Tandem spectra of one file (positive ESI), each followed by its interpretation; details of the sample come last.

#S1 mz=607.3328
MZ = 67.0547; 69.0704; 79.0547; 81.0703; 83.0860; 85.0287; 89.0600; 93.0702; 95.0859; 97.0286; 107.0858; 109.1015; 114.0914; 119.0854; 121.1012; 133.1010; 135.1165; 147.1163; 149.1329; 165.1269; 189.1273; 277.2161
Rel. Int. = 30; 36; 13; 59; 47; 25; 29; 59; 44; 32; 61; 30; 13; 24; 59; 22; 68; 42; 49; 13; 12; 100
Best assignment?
Small ions: 149.1329 C11H17+, 133.1010 C10H13+, 121.1012 C9H13+, 119.0854 C9H11+, 114.0914 C6H12NO+, 109.1015 C8H13+, 107.0858 C8H11+, 97.0286 C5H5O2+, 95.0859 C7H11+, 93.0702 C7H9+, 89.0600 C4H9O2+, 85.0287 C4H5O2+, 83.0860 C6H11+, 81.0703 C6H9+, 79.0547 C6H7+, 69.0704 C5H9+, 67.0547 C5H7+. Often a marker: 89.0600 (polyethylene glycol unit); isomers are possible. No formula scored well. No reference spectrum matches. Observed at 3.4 min.

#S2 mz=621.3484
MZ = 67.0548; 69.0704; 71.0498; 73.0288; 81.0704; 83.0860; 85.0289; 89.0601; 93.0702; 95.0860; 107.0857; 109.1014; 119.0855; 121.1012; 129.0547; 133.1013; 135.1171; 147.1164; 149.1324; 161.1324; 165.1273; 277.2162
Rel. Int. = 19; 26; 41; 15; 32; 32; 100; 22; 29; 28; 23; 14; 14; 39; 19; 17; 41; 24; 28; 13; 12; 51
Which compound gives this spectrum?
Small ions: 165.1273 C11H17O+, 161.1324 C12H17+, 149.1324 C11H17+, 135.1171 C10H15+, 133.1013 C10H13+, 129.0547 C6H9O3+, 121.1012 C9H13+, 119.0855 C9H11+, 109.1014 C8H13+, 107.0857 C8H11+, 95.0860 C7H11+, 93.0702 C7H9+, 89.0601 C4H9O2+, 85.0289 C4H5O2+, 83.0860 C6H11+, 81.0704 C6H9+, 73.0288 C3H5O2+, 71.0498 C4H7O+, 69.0704 C5H9+, 67.0548 C5H7+. Often a marker: 89.0601 (polyethylene glycol unit); isomers are possible. No formula scored well. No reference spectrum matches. Observed at 3.4 min.

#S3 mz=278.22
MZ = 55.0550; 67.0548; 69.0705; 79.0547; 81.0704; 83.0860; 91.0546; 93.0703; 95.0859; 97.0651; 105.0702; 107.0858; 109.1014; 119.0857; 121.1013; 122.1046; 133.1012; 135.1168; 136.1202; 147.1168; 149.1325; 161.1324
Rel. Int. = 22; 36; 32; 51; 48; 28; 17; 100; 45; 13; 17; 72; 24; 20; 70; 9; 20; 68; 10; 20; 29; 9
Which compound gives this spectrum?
Tentative composition C18H29O2+. What was isolated is the M+1 isotope of that ion. (p = 0.84). Observed at 3.4 min.

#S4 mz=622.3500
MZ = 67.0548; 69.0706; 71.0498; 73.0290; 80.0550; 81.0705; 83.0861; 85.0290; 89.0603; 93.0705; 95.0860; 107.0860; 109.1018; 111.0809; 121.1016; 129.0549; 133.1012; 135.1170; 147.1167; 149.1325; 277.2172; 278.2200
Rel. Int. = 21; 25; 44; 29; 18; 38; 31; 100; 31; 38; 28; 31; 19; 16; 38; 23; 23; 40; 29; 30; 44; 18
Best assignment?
Small ions: 149.1325 C11H17+, 147.1167 C11H15+, 135.1170 C10H15+, 133.1012 C10H13+, 129.0549 C6H9O3+, 121.1016 C9H13+, 111.0809 C7H11O+, 109.1018 C8H13+, 107.0860 C8H11+, 95.0860 C7H11+, 93.0705 C7H9+, 89.0603 C4H9O2+, 85.0290 C4H5O2+, 83.0861 C6H11+, 81.0705 C6H9+, 73.0290 C3H5O2+, 71.0498 C4H7O+, 67.0548 C5H7+. Often a marker: 89.0603 (polyethylene glycol unit); isomers are possible. No formula scored well. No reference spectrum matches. Observed at 3.4 min.

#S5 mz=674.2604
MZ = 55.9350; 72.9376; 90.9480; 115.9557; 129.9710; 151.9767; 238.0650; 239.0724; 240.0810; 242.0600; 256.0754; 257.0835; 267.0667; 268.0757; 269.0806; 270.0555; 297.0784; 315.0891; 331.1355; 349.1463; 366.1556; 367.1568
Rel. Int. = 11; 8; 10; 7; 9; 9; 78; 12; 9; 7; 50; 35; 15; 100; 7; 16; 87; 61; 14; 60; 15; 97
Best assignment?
No formula scored well. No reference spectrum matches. Observed at 3.4 min.

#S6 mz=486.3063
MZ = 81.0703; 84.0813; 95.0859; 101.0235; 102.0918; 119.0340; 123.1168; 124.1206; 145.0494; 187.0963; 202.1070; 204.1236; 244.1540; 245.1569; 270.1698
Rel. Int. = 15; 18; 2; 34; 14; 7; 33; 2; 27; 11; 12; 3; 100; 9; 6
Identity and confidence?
Small ions: 123.1168 C9H15+, 119.0340 C4H7O4+, 102.0918 C5H12NO+, 101.0235 C4H5O3+, 84.0813 C5H10N+, 81.0703 C6H9+. Often a marker: 84.0813 (lysine or pipecolate immonium); isomers are possible. No formula scored well. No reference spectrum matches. Observed at 3.5 min.

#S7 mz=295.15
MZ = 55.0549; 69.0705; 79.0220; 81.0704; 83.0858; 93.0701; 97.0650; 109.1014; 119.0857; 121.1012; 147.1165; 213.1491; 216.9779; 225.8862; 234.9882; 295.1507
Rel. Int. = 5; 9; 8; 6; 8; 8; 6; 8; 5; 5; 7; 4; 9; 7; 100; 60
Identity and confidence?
Small ions: 121.1012 C9H13+, 119.0857 C9H11+, 109.1014 C8H13+, 97.0650 C6H9O+, 93.0701 C7H9+, 83.0858 C6H11+, 81.0704 C6H9+, 69.0705 C5H9+. No formula scored well. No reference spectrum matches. Observed at 3.5 min.

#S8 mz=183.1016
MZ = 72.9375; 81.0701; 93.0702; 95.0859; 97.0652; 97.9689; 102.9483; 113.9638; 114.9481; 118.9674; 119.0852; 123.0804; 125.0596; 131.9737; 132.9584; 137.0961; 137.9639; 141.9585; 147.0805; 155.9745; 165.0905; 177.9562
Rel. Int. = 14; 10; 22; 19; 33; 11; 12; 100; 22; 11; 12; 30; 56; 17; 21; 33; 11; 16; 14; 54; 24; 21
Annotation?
Small ions: 137.0961 C9H13O+, 125.0596 C7H9O2+, 123.0804 C8H11O+, 119.0852 C9H11+, 97.0652 C6H9O+, 95.0859 C7H11+, 93.0702 C7H9+, 81.0701 C6H9+. No formula scored well. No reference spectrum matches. Observed at 3.5 min.

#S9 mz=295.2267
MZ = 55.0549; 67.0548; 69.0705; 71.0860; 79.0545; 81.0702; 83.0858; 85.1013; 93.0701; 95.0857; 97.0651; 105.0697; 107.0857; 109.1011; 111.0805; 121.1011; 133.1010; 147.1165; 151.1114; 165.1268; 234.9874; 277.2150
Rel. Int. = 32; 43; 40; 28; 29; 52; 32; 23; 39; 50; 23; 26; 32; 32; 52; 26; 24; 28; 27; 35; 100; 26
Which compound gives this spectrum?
Small ions: 133.1010 C10H13+, 121.1011 C9H13+, 111.0805 C7H11O+, 109.1011 C8H13+, 107.0857 C8H11+, 105.0697 C8H9+, 97.0651 C6H9O+, 95.0857 C7H11+, 93.0701 C7H9+, 85.1013 C6H13+, 83.0858 C6H11+, 81.0702 C6H9+, 79.0545 C6H7+, 71.0860 C5H11+, 69.0705 C5H9+, 67.0548 C5H7+, 55.0549 C4H7+. No formula scored well. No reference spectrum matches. Observed at 3.5 min.

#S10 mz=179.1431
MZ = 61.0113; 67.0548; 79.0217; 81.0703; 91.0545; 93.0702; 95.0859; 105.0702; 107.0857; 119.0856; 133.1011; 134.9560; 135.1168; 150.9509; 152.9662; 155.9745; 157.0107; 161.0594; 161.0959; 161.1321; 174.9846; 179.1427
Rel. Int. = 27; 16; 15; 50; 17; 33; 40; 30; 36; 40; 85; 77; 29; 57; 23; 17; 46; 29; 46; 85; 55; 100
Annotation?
Small ions: 135.1168 C10H15+, 133.1011 C10H13+, 119.0856 C9H11+, 107.0857 C8H11+, 105.0702 C8H9+, 95.0859 C7H11+, 93.0702 C7H9+, 91.0545 C7H7+, 81.0703 C6H9+, 67.0548 C5H7+. Often a marker: 91.0545 (benzyl or tropylium); isomers are possible. No formula scored well. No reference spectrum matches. Observed at 3.6 min.

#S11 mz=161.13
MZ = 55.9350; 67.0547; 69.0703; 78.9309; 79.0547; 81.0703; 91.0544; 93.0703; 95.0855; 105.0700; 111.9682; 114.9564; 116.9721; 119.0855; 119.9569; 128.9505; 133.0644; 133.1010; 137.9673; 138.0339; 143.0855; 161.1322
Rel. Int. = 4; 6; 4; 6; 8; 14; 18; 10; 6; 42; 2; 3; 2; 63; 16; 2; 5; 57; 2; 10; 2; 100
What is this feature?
Small ions: 95.0855 C7H11+, 81.0703 C6H9+, 69.0703 C5H9+, 67.0547 C5H7+. No formula scored well. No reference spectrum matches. Observed at 3.6 min.

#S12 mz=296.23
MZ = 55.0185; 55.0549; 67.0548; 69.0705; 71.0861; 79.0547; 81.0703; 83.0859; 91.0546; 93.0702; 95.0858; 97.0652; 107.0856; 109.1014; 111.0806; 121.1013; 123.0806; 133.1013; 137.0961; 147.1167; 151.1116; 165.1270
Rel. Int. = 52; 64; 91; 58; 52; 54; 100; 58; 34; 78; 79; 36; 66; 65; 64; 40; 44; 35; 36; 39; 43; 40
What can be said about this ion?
Likely formula C18H30O3 ([M+H]+, ion C18H31O3+). What was isolated is the M+1 isotope of that ion. (p = 0.71). Observed at 3.6 min.

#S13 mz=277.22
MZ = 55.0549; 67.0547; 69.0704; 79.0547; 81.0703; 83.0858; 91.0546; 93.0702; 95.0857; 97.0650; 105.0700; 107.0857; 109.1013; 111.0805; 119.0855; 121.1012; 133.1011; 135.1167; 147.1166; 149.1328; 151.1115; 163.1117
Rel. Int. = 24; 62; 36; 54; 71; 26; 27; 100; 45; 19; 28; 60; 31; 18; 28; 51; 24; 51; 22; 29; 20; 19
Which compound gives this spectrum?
Small ions: 69.0704 C5H9+, 67.0547 C5H7+, 55.0549 C4H7+. No formula scored well. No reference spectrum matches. Observed at 3.6 min.

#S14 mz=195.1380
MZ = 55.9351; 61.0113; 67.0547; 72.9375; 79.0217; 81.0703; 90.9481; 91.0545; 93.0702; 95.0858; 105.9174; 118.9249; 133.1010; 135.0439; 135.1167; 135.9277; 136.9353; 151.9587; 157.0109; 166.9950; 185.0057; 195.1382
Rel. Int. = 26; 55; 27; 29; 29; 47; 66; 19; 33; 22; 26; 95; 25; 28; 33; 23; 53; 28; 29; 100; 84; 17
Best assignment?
Small ions: 135.1167 C10H15+, 133.1010 C10H13+, 95.0858 C7H11+, 93.0702 C7H9+, 91.0545 C7H7+, 81.0703 C6H9+, 67.0547 C5H7+. Often a marker: 91.0545 (benzyl or tropylium); isomers are possible. No formula scored well. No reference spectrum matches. Observed at 3.6 min.

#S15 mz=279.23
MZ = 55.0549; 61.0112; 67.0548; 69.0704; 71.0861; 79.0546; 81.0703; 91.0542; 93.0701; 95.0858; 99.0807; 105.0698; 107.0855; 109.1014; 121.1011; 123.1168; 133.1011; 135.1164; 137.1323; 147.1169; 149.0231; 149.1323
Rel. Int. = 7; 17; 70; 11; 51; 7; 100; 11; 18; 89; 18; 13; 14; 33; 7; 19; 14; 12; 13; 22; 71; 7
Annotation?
Small ions: 149.1323 C11H17+, 147.1169 C11H15+, 137.1323 C10H17+, 133.1011 C10H13+, 123.1168 C9H15+, 121.1011 C9H13+, 107.0855 C8H11+, 105.0698 C8H9+, 99.0807 C6H11O+, 91.0542 C7H7+, 79.0546 C6H7+, 71.0861 C5H11+, 69.0704 C5H9+, 67.0548 C5H7+. No formula scored well. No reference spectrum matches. Observed at 3.6 min.

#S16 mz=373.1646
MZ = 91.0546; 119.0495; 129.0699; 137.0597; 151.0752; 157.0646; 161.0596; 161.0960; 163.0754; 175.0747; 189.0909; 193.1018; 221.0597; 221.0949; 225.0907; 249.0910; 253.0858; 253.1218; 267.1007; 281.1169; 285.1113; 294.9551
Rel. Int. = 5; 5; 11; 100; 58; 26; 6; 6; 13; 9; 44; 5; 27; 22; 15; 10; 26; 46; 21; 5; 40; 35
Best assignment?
Small ions: 161.0960 C11H13O+, 129.0699 C10H9+, 91.0546 C7H7+. No formula scored well. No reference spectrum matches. Observed at 3.6 min.

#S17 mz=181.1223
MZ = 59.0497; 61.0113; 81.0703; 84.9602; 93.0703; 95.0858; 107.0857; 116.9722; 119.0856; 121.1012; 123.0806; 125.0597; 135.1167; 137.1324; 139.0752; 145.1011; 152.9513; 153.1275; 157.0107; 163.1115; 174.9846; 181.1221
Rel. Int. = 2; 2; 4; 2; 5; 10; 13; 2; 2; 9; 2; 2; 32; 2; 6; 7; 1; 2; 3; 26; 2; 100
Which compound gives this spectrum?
Small ions: 153.1275 C10H17O+, 137.1324 C10H17+, 135.1167 C10H15+, 125.0597 C7H9O2+, 123.0806 C8H11O+, 121.1012 C9H13+, 107.0857 C8H11+, 95.0858 C7H11+, 93.0703 C7H9+, 81.0703 C6H9+, 59.0497 C3H7O+. No formula scored well. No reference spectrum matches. Observed at 3.7 min.

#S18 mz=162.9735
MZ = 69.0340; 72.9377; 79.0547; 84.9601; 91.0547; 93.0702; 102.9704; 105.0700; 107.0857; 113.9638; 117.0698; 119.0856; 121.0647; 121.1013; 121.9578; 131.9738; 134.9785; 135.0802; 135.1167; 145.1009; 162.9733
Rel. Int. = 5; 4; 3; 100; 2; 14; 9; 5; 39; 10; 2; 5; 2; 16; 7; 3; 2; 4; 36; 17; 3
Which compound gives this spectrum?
Likely inorganic or metal-containing ion. (p = 0.80). Observed at 3.7 min.

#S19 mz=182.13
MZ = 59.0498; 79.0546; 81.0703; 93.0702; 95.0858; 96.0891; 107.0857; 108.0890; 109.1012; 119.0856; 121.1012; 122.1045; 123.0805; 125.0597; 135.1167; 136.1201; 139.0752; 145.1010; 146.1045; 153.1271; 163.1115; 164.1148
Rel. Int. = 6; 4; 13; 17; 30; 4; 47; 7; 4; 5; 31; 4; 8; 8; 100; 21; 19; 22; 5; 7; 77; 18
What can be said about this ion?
Small ions: 135.1167 C10H15+, 125.0597 C7H9O2+, 123.0805 C8H11O+, 121.1012 C9H13+, 107.0857 C8H11+, 95.0858 C7H11+, 93.0702 C7H9+, 81.0703 C6H9+, 59.0498 C3H7O+. No formula scored well. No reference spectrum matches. Observed at 3.7 min.

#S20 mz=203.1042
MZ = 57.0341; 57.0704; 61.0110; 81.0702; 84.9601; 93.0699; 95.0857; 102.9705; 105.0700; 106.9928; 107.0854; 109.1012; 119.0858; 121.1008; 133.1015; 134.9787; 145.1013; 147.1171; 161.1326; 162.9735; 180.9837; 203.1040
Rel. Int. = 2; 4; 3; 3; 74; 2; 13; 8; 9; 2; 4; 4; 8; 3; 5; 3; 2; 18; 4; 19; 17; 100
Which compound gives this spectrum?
Small ions: 147.1171 C11H15+, 133.1015 C10H13+, 119.0858 C9H11+, 109.1012 C8H13+, 105.0700 C8H9+, 95.0857 C7H11+, 57.0704 C4H9+. No formula scored well. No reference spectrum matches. Observed at 3.7 min.

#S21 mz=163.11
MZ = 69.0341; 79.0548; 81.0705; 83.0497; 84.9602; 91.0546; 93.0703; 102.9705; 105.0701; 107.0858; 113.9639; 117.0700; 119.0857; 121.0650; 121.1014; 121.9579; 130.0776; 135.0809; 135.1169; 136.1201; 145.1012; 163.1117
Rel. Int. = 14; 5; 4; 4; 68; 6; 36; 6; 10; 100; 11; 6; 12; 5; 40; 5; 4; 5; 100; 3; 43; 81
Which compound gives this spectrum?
Small ions: 145.1012 C11H13+, 135.1169 C10H15+, 121.1014 C9H13+, 121.0650 C8H9O+, 119.0857 C9H11+, 117.0700 C9H9+, 107.0858 C8H11+, 105.0701 C8H9+, 93.0703 C7H9+, 91.0546 C7H7+, 69.0341 C4H5O+. No formula scored well. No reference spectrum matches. Observed at 3.7 min.

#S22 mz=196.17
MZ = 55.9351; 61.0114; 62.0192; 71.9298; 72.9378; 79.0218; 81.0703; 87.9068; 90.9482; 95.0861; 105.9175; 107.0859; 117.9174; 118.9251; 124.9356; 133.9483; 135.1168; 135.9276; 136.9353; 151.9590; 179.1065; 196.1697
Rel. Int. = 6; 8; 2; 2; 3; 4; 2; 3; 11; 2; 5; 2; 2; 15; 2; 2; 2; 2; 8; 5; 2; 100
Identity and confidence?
Small ions: 135.1168 C10H15+, 107.0859 C8H11+, 95.0861 C7H11+, 81.0703 C6H9+. No formula scored well. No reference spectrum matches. Observed at 3.7 min.

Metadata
Organism or sample type: Euphorbiaceae
Mass spectrometer: Q-Exactive Plus
Study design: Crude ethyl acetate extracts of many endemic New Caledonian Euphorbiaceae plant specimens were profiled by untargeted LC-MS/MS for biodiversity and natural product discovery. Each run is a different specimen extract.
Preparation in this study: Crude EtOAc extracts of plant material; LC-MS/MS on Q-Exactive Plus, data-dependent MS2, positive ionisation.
Method: Q-Exactive Plus, ddMS2, positive mode
Setting: New Caledonia
Extract: ethyl acetate
Material: plant crude extract
Data set: New Caledonian Euphorbiaceae part2
